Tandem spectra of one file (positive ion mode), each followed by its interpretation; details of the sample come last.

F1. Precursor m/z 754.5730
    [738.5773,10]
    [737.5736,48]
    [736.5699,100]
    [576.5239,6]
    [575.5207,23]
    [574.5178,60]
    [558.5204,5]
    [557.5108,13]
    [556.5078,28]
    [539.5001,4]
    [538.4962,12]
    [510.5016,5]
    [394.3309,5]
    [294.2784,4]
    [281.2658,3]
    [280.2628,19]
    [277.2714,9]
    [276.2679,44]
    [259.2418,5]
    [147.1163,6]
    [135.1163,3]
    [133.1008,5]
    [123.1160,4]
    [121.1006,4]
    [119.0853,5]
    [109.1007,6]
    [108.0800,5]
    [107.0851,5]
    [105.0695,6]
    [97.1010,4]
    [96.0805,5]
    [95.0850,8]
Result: Fragments with one fitting formula: 147.1163 C11H15+, 109.1007 C8H13+, 108.0800 C7H10N+, 105.0695 C8H9+, 96.0805 C6H10N+, 95.0850 C7H11+. RT 696 s.

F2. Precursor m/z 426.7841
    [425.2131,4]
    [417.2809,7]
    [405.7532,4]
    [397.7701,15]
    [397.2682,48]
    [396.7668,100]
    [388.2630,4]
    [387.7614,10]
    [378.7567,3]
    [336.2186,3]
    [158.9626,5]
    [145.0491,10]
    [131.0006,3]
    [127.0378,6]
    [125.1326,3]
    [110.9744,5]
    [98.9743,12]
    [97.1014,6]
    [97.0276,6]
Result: Fragments with one fitting formula: 145.0491 C6H9O4+, 97.1014 C7H13+, 97.0276 C5H5O2+. RT 689 s.

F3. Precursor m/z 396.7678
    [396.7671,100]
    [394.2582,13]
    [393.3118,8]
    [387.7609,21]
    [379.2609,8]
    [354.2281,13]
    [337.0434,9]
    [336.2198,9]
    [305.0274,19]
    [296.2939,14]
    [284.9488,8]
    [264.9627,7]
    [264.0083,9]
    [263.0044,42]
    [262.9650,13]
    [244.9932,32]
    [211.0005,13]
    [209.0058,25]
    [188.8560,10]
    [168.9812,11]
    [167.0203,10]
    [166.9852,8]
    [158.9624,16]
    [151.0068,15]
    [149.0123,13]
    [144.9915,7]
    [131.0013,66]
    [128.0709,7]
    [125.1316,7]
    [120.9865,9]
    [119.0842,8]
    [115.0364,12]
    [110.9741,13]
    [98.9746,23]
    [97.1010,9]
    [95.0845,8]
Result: Fragments with one fitting formula: 125.1316 C9H17+, 97.1010 C7H13+. RT 691 s.

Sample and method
Source given for the study: culture-fungus
Mass spectrometer: maXis
Preparation in this study: Rice solid-medium fermentation, methanol extraction, vacuum liquid chromatography with hexane-dichloromethane-methanol gradient; LC-MS on maXis QTOF.
Sample metadata: medium: rice; material: fungal culture extract on rice medium; method: maXis QTOF LC-MS
Data set: Deep Sea Marine Fungus VLC Fractions
Repository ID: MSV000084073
